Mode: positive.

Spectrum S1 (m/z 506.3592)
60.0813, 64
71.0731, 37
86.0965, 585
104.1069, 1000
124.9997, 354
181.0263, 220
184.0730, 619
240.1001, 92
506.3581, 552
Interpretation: A weak lead: LPC O-18:2, C26H52NO6P, [M+H]+. (p = 0.50). Retention time: 6.6 min.
Peak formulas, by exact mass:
m/z 506.3581 precursor
m/z 240.1001 C8H19NO5P+
m/z 184.0730 C5H15NO4P+
m/z 181.0263 C5H10O5P+
m/z 124.9997 C2H6O4P+
m/z 104.1069 C5H14NO+
m/z 86.0965 C5H12N+
m/z 60.0813 C3H10N+

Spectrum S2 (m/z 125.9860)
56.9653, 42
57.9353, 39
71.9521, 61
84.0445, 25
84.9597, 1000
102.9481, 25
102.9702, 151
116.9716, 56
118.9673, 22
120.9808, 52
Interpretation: Reads as inorganic or metal-containing ion. (p = 0.80). Retention time: 6.9 min.

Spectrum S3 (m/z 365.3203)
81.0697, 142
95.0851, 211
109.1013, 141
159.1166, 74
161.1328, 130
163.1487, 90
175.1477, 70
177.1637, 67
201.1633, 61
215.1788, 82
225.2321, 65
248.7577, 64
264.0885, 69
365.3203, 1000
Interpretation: Tentative composition C27H41+. A better scan would help confirm this. (p = 0.78). Retention time: 7.1 min.
Peak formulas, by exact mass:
m/z 365.3203 precursor
m/z 215.1788 C16H23+ (C11H18 lost)
m/z 201.1633 C15H21+ (C12H20 lost)
m/z 177.1637 C13H21+ (C14H20 lost)
m/z 175.1477 C13H19+ (C14H22 lost)
m/z 163.1487 C12H19+
m/z 161.1328 C12H17+
m/z 159.1166 C12H15+
m/z 109.1013 C8H13+
m/z 95.0851 C7H11+
m/z 81.0697 C6H9+

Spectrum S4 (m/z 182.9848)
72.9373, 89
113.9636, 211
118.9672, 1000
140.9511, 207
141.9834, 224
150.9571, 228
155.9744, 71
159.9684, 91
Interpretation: Reads as inorganic or metal-containing ion. (p = 0.80). Retention time: 6.5 min.

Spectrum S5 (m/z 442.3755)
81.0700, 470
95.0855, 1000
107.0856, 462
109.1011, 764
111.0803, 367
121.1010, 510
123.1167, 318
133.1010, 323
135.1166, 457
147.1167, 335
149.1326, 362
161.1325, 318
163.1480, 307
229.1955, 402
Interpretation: Ion formula C30H49O2+; adduct and structure open. Likely class: Prenol lipids. What was isolated is the M+1 isotope of that ion. (p = 0.94). Retention time: 7.1 min.

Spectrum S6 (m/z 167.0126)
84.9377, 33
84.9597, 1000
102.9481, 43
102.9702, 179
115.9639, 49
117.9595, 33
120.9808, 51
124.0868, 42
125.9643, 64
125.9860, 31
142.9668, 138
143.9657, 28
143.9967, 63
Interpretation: Reads as inorganic or metal-containing ion. (p = 0.80). Retention time: 6.8 min.

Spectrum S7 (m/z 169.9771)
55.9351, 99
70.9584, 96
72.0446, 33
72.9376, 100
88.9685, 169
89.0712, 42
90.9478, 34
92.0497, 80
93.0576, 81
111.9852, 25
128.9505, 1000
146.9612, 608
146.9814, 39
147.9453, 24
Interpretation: Reads as inorganic or metal-containing ion. (p = 0.80). Retention time: 7.2 min.

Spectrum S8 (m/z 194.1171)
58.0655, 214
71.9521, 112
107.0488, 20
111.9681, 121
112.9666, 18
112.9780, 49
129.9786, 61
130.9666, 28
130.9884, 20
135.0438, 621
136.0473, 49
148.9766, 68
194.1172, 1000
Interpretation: Likely formula C11H16NO2 ([M]+, ion C11H16NO2+). (p = 0.80). Retention time: 6.5 min.
Peak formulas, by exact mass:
m/z 194.1172 precursor
m/z 135.0438 C8H7O2+ (C3H9N lost)
m/z 58.0655 C3H8N+ (C8H8O2 lost)
Possible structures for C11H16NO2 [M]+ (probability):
(4-carboxyphenyl)methyl-trimethylazanium, C[N+](C)(C)Cc1ccc(C(=O)O)cc1, p=0.48
(3-carboxyphenyl)methyl-trimethylazanium, C[N+](C)(C)Cc1cccc(C(=O)O)c1, p=0.03
none of these, p=0.49

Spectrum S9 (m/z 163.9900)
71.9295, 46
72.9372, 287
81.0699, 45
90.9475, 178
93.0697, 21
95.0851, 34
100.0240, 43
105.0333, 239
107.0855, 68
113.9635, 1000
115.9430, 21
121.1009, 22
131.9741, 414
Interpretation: Reads as inorganic or metal-containing ion. (p = 0.80). Retention time: 6.6 min.

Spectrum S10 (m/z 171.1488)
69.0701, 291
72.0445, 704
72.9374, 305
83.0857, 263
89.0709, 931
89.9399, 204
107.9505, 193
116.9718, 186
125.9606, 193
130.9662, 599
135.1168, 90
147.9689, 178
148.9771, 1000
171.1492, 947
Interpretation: Tentative composition C9H19N2O+. Retention time: 7.0 min.

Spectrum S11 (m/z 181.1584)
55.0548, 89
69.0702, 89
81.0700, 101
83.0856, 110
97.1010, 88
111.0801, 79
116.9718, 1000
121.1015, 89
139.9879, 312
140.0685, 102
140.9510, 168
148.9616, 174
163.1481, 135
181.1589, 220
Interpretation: Ion formula C12H21O+; adduct and structure open. Some main peaks are unassigned, so the spectrum may be mixed. Retention time: 7.0 min.

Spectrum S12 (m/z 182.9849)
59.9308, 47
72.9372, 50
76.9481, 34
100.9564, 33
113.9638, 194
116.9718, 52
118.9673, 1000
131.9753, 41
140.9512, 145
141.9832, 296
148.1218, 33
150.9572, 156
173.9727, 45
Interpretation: Reads as inorganic or metal-containing ion. (p = 0.80). Retention time: 7.1 min.

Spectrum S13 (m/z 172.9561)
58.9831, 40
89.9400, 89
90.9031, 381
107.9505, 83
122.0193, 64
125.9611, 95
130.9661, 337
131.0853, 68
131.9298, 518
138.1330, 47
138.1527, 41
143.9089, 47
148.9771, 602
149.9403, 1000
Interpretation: Reads as inorganic or metal-containing ion. (p = 0.80). Retention time: 6.8 min.

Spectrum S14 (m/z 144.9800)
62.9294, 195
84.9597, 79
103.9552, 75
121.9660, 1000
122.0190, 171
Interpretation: Reads as inorganic or metal-containing ion. (p = 0.80). Retention time: 7.0 min.

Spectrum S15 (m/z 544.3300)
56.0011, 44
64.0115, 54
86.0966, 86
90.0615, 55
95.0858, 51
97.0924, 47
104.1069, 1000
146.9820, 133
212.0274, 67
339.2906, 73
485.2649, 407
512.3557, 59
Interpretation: Low-mass fragments fit 104.1069 C5H14NO+, 95.0858 C7H11+, 86.0966 C5H12N+. Commonly read as 104.1069 (choline), though other structures fit. Retention time: 6.4 min.

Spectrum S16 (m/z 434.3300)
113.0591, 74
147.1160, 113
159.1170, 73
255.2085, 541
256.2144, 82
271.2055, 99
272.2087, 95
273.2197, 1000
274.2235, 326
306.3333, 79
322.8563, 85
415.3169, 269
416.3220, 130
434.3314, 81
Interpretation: Low-mass fragments fit 159.1170 C12H15+, 147.1160 C11H15+. Retention time: 6.5 min.

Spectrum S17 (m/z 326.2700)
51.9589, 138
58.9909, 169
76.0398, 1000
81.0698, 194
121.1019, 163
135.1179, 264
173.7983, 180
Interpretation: Tentative composition C19H36NO3+. A better scan would help confirm this. (p = 0.54). Retention time: 6.9 min.
Peak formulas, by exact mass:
m/z 121.1019 C9H13+
m/z 81.0698 C6H9+
m/z 76.0398 C2H6NO2+

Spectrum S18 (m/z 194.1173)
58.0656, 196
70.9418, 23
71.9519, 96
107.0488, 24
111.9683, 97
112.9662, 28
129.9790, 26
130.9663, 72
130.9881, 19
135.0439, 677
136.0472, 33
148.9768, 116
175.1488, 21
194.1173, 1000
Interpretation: [M]+ of C11H16NO2; best candidate, uncertain: (4-carboxyphenyl)methyl-trimethylazanium, C[N+](C)(C)Cc1ccc(C(=O)O)cc1. (p = 0.53). Retention time: 7.0 min.
Peak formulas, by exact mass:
m/z 194.1173 precursor
m/z 135.0439 C8H7O2+ (C3H9N lost)
m/z 58.0656 C3H8N+ (C8H8O2 lost)
Possible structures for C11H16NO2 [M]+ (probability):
(4-carboxyphenyl)methyl-trimethylazanium, C[N+](C)(C)Cc1ccc(C(=O)O)cc1, p=0.53
none of these, p=0.47

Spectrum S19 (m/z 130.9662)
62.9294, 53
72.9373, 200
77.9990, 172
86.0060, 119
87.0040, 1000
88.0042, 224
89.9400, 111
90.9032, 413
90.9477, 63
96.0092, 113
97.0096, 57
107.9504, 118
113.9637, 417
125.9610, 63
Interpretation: Reads as inorganic or metal-containing ion. (p = 0.80). Retention time: 7.2 min.

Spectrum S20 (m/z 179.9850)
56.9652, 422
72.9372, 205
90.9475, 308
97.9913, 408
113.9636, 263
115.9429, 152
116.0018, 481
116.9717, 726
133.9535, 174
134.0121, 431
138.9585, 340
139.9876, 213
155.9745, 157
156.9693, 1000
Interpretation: Reads as inorganic or metal-containing ion. (p = 0.80). Retention time: 6.6 min.

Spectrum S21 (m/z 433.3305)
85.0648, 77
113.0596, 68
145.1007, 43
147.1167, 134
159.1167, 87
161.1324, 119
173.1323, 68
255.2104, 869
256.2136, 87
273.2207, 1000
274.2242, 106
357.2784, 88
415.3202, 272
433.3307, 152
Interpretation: [M+H]+ of C27H44O4; a weak lead is Barbourgenin, CC1C2C(CC3C4CCC5CC(O)CCC5(C)C4CCC32C)OC12CCC(CO)CO2 or something close to it. (p = 0.50). Retention time: 6.8 min.
Peak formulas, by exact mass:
m/z 433.3307 precursor
m/z 415.3202 C27H43O3+ (H2O lost)
m/z 357.2784 C24H37O2+ (C3H8O2 lost)
m/z 273.2207 C19H29O+ (C8H16O3 lost)
m/z 255.2104 C19H27+ (C8H18O4 lost)
m/z 173.1323 C13H17+
m/z 161.1324 C12H17+
m/z 159.1167 C12H15+
m/z 147.1167 C11H15+
m/z 145.1007 C11H13+
m/z 113.0596 C6H9O2+
m/z 85.0648 C5H9O+

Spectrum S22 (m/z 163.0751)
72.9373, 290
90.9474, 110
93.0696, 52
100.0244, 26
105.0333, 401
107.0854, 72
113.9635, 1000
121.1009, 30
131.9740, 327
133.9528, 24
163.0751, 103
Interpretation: Ion formula C10H11O2+; adduct and structure open. Some main peaks are unassigned, so the spectrum may be mixed. Retention time: 6.6 min.

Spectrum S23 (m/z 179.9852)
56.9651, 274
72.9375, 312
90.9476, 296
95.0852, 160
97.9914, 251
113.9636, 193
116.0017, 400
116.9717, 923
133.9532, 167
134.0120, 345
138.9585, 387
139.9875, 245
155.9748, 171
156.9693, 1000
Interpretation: Likely iron adduct ion: FeC5H6N3O+. (p = 0.94). Retention time: 7.2 min.

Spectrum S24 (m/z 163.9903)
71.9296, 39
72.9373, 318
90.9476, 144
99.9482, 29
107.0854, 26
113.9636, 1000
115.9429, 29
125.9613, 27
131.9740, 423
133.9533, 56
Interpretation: Reads as inorganic or metal-containing ion. (p = 0.80). Retention time: 7.2 min.

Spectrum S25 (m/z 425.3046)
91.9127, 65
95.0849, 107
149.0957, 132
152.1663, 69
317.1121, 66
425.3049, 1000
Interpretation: Tentative composition C28H41O3+. (p = 0.90). Retention time: 6.9 min.
Peak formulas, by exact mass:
m/z 425.3049 precursor
m/z 149.0957 C10H13O+
m/z 95.0849 C7H11+
Possible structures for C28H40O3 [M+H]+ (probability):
CC(C)C(CC(C)(C)C)c1ccc(OC(OOc2ccccc2)C2CCCCC2)cc1, p=0.08
CCC(C)(C)C(=O)Oc1ccc(C(C)(C)c2ccc(C(C)(CC)OC)c(C)c2)cc1C, p=0.04
none of these, p=0.88

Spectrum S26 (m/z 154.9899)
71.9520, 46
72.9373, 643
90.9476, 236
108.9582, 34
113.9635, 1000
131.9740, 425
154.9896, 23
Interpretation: Reads as inorganic or metal-containing ion. (p = 0.80). Retention time: 6.7 min.

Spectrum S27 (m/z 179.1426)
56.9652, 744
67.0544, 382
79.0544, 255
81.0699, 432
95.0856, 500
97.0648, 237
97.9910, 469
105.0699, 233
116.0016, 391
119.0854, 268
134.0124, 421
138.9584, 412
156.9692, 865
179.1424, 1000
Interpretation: Ion formula C12H19O+; adduct and structure open. Retention time: 6.5 min.

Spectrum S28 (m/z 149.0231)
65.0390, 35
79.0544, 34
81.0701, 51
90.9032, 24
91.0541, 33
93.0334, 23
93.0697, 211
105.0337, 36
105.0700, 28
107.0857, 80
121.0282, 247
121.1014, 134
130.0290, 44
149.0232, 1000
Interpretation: Ion formula C8H5O3+; adduct and structure open. Retention time: 6.7 min.

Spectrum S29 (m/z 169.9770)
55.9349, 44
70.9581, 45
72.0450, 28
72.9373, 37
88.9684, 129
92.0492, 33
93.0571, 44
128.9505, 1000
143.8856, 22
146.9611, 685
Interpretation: Reads as inorganic or metal-containing ion. (p = 0.80). Retention time: 6.6 min.

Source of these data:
Sample origin: Mus musculus
Mass spectrometer: Q Exactive
Preparation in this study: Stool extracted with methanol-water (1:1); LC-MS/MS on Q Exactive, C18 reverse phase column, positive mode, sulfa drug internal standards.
Run details: strain: C57BL/6N; sleep: sleep deprivation; method: C18 reverse phase, positive mode, Q Exactive; latitude and longitude as deposited: 42.06 N, 87.67 W; material: stool; treatment: BBS (control); time: necropsy; extract: methanol-water (1:1)
Study: ONR Primary - Stool
